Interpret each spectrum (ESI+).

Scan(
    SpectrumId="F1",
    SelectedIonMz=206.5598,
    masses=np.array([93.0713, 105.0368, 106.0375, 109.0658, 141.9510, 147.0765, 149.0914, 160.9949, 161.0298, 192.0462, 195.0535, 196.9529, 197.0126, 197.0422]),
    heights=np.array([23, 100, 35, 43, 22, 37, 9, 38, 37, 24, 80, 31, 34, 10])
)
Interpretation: Formula: undetermined. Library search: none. RT = 5.4 min

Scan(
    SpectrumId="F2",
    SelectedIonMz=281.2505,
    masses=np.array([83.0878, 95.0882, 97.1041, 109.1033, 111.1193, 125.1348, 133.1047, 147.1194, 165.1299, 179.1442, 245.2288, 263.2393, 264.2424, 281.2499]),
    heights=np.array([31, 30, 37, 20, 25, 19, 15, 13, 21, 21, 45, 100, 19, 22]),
    ann=["C6H11+", "", "", "C8H13+", "C8H15+", "C9H17+", "", "C11H15+", "C11H17O+", "C12H19O+", "C18H29+ (loss of 2 H2O)", "C18H31O+ (loss of H2O)", "", "precursor"]
)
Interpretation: Likely formula C18H32O2 ([M+H]+, ion C18H33O2+). Likely class: Fatty Acyls. RT = 6.2 min

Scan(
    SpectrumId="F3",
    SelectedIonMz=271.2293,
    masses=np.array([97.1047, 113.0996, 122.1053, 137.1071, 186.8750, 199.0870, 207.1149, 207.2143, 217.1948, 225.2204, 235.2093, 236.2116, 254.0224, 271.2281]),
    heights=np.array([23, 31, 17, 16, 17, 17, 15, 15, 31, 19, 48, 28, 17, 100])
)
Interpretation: Best ion formula, uncertain: C16H31O3+. RT = 6.0 min

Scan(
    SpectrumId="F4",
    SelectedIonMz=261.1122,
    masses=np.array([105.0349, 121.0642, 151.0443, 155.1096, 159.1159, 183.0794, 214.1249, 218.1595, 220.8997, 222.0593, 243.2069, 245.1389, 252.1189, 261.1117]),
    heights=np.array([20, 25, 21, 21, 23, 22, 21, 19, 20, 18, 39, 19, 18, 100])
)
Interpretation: Best ion formula, uncertain: C13H18NaO4+. This ion alone may not settle the call. Some main peaks are unassigned, so the spectrum may be mixed. RT = 5.4 min

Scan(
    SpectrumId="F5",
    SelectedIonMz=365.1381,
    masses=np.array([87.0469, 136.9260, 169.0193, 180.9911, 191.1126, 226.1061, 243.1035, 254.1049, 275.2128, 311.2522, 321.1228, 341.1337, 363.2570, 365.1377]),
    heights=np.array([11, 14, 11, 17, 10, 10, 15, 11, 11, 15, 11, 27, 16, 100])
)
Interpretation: Composition C20H22NaO5+; not identified further. This ion alone may not settle the call. RT = 5.4 min

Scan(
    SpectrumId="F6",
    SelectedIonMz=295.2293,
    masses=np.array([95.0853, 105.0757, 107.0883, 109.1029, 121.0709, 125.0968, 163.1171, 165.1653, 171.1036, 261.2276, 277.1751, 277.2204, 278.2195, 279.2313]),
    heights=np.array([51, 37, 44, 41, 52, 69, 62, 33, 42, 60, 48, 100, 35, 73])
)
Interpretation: Composition C18H31O3+; not identified further. Some main peaks are unassigned, so the spectrum may be mixed. RT = 5.2 min

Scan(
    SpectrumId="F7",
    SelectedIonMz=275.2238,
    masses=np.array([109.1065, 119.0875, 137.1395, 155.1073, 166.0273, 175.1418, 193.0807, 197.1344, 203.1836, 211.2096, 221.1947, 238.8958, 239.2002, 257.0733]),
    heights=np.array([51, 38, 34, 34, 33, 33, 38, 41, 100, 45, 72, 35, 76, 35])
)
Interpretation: Best ion formula, uncertain: C15H31O4+. A better scan would help confirm this. Some main peaks are unassigned, so the spectrum may be mixed. RT = 5.0 min

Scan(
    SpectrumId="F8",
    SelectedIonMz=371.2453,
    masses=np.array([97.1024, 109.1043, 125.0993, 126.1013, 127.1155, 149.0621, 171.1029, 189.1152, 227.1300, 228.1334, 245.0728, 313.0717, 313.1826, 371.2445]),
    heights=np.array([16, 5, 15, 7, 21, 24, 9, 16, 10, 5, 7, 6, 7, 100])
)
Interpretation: Best ion formula, uncertain: C20H35O6+. This ion alone may not settle the call. RT = 5.6 min

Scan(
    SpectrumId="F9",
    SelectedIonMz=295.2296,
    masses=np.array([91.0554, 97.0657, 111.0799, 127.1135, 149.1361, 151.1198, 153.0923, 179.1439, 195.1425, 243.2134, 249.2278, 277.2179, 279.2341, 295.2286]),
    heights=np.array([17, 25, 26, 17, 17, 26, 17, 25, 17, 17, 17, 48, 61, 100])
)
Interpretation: Composition C18H31O3+; not identified further. RT = 5.3 min

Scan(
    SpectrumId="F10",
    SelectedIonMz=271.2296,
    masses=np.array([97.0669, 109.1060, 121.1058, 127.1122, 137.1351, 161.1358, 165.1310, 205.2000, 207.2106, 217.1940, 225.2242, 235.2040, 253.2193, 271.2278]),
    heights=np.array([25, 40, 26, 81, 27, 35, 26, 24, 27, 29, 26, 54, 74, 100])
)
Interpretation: Best ion formula, uncertain: C16H31O3+. RT = 6.1 min

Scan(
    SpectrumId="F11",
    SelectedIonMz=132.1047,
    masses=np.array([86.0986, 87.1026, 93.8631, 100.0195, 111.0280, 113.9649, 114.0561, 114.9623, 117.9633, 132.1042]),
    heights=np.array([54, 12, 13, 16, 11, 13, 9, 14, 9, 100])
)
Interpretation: Mass differences fit CH2O2 to 86.0986. By mass alone: 86.0986 C5H12N+. Commonly read as 86.0986 (leucine or isoleucine immonium), though other structures fit. Formula: undetermined. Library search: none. RT = 5.8 min

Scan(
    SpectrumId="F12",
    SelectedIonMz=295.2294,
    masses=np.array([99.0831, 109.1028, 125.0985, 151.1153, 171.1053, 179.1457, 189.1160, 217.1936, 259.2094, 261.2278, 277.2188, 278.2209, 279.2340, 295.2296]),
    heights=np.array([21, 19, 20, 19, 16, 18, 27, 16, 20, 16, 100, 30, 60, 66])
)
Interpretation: Composition C18H31O3+; not identified further. RT = 5.4 min

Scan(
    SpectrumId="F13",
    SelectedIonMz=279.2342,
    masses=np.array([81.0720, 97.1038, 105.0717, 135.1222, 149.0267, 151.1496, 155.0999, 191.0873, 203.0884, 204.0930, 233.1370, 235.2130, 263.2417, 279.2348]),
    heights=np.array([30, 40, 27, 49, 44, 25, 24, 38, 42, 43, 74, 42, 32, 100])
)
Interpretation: Best ion formula, uncertain: C18H31O2+. A better scan would help confirm this. Some main peaks are unassigned, so the spectrum may be mixed. RT = 5.7 min

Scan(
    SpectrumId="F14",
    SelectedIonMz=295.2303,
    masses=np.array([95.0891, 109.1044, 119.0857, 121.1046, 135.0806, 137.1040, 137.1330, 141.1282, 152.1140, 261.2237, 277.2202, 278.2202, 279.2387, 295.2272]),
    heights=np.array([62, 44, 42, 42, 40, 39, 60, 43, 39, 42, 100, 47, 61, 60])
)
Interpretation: Best ion formula, uncertain: C18H31O3+. RT = 5.1 min

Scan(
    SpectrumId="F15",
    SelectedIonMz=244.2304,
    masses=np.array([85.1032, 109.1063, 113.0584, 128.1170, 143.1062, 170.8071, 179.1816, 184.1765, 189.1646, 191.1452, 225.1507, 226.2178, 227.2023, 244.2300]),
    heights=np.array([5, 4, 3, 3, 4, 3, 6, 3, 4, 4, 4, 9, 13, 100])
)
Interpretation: [M+H]+ of C14H29NO2; a weak lead is N-lauroylethanolamine, CCCCCCCCCCCC(=O)NCCO or something close to it. RT = 5.4 min

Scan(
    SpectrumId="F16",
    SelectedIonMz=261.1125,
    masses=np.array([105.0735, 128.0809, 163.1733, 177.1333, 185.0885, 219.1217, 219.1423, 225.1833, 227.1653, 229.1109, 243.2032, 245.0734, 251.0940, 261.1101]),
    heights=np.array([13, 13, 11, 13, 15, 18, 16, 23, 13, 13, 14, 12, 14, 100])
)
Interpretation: Best ion formula, uncertain: C13H18NaO4+. This ion alone may not settle the call. Some main peaks are unassigned, so the spectrum may be mixed. RT = 5.2 min

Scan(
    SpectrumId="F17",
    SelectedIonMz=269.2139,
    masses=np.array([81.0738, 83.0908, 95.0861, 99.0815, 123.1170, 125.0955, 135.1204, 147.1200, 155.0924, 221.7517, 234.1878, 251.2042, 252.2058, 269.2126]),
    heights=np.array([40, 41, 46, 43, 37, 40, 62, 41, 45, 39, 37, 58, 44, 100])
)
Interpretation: Best ion formula, uncertain: C16H29O3+. Some main peaks are unassigned, so the spectrum may be mixed. RT = 5.7 min

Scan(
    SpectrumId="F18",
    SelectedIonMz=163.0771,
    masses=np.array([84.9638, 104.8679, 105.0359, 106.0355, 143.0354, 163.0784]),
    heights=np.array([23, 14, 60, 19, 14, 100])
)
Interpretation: Composition C10H11O2+; not identified further. A better scan would help confirm this. RT = 5.2 min

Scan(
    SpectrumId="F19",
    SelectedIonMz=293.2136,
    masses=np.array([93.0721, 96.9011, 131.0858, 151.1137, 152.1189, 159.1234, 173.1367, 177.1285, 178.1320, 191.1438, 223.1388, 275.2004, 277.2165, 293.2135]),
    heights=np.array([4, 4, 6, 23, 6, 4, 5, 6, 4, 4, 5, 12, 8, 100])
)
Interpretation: Composition C18H29O3+; not identified further. RT = 5.7 min

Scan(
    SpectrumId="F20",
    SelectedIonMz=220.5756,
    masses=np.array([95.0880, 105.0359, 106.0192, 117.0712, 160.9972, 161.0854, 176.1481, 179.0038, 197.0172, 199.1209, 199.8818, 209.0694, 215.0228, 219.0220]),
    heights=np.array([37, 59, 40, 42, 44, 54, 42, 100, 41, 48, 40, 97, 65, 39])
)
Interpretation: Formula: undetermined. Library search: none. RT = 6.0 min

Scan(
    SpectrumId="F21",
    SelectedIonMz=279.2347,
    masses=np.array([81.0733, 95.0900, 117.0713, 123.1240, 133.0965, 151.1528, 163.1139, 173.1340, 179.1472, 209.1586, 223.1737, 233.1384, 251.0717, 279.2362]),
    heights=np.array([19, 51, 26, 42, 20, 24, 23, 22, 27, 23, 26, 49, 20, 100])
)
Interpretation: Composition C18H31O2+; not identified further. A better scan would help confirm this. Some main peaks are unassigned, so the spectrum may be mixed. RT = 5.9 min

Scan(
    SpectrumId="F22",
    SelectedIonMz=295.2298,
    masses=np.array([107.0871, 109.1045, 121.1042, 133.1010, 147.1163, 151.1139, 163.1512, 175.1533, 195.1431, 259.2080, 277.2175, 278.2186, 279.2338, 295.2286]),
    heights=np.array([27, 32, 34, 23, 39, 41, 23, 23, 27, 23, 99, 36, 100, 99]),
    ann=["C8H11+", "", "", "C10H13+", "", "C10H15O+", "C12H19+", "", "", "C18H27O+ (loss of 2 H2O)", "C18H29O2+ (loss of H2O)", "", "", "precursor"]
)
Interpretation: Composition C18H31O3+; not identified further. RT = 5.3 min

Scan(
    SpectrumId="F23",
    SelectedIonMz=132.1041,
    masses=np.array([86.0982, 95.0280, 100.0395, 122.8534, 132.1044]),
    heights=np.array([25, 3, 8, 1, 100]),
    ann=["C5H12N+ (loss of CH2O2)", "", "", "", "precursor"]
)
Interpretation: Likely formula C6H13NO2 ([M+H]+, ion C6H14NO2+). A better scan would help confirm this. RT = 6.0 min.
Ranked candidates for C6H13NO2 [M+H]+: Isoleucine, CCC(C)C(N)C(=O)O (23%) | Leucine, CC(C)CC(N)C(=O)O (4%) | not listed (73%)

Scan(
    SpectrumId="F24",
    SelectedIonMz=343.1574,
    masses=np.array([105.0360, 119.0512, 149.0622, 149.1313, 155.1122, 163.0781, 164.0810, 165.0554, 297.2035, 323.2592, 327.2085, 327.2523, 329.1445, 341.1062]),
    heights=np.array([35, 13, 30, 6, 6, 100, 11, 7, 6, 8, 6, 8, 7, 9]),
    ann=["C7H5O+", "C8H7O+", "C9H9O2+", "", "", "C10H11O2+", "", "C9H9O3+", "", "", "", "", "C19H21O5+ (loss of CH2)", ""]
)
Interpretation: [M+H]+ of C20H22O5; a weak lead is Di(propylene glycol) dibenzoate, CC(COCC(C)OC(=O)c1ccccc1)OC(=O)c1ccccc1 or something close to it. RT = 5.7 min.
Ranked candidates for C20H22O5 [M+H]+: Di(propylene glycol) dibenzoate, CC(COCC(C)OC(=O)c1ccccc1)OC(=O)c1ccccc1 (43%) | 2-(2-benzoyloxypropoxy)propyl benzoate, CC(COC(=O)c1ccccc1)OCC(C)OC(=O)c1ccccc1 (6%) | 3-(3-benzoyloxypropoxy)propyl benzoate, O=C(OCCCOCCCOC(=O)c1ccccc1)c1ccccc1 (6%) | not listed (45%)

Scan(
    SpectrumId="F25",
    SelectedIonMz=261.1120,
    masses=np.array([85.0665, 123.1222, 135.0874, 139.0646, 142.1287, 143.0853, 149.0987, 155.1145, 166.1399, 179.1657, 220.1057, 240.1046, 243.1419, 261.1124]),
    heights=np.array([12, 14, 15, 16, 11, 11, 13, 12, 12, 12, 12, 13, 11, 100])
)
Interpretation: Best ion formula, uncertain: C13H18NaO4+. This ion alone may not settle the call. RT = 5.2 min

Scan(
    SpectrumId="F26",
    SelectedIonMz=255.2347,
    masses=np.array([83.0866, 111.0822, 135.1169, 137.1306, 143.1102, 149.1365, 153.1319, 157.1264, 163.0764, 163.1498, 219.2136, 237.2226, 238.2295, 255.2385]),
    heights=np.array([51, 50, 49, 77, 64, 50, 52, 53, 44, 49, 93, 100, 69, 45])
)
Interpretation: Composition C16H31O2+; not identified further. Some main peaks are unassigned, so the spectrum may be mixed. RT = 5.7 min

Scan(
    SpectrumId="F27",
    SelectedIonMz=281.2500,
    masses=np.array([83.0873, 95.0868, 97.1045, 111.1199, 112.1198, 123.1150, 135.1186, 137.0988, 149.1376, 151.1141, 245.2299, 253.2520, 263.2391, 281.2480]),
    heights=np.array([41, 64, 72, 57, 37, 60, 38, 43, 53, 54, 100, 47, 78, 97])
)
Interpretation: Composition C18H33O2+; not identified further. RT = 5.6 min

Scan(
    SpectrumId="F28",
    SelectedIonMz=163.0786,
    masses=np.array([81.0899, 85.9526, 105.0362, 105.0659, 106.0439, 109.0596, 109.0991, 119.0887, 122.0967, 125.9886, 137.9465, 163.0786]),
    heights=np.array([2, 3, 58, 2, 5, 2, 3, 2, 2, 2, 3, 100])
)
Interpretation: Tentative formulas, best first: C7H15O2S+ 0.15. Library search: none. RT = 6.0 min

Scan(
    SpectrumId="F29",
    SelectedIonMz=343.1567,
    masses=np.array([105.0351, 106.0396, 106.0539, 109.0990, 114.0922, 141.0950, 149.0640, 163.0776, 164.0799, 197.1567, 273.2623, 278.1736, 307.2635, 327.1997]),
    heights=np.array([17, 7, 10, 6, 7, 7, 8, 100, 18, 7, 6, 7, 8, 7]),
    ann=["C7H5O+", "", "", "", "", "", "", "C10H11O2+", "", "", "", "", "", ""]
)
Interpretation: [M+H]+ of C20H22O5; best candidate, uncertain: Di(propylene glycol) dibenzoate, CC(COCC(C)OC(=O)c1ccccc1)OC(=O)c1ccccc1. RT = 5.8 min.
Ranked candidates for C20H22O5 [M+H]+: Di(propylene glycol) dibenzoate, CC(COCC(C)OC(=O)c1ccccc1)OC(=O)c1ccccc1 (54%) | not listed (46%)

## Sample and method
Organism or sample type: Homo sapiens
Acquired on: maXis
Preparation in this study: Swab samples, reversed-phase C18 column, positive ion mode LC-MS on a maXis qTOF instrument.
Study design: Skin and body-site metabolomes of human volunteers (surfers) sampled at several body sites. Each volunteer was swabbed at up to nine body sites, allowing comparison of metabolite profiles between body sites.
Material: swab, nose
Method: C18 column, positive mode, maXis
Study: Surferbiome Morocco
